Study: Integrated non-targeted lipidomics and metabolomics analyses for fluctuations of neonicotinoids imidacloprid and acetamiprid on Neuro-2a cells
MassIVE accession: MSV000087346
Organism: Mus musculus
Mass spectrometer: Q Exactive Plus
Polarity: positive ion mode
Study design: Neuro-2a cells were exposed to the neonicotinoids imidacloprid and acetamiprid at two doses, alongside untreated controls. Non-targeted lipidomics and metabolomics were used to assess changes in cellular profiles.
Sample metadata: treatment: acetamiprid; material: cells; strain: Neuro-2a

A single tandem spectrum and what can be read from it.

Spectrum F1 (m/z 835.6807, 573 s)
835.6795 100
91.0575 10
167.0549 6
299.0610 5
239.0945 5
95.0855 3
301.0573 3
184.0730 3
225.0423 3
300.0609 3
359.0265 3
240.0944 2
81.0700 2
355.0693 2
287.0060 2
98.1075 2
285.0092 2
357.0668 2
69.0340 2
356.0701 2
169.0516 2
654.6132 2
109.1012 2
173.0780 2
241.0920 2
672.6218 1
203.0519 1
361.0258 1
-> Low-mass fragments fit 109.1012 C8H13+, 95.0855 C7H11+, 81.0700 C6H9+, 69.0340 C4H5O+.
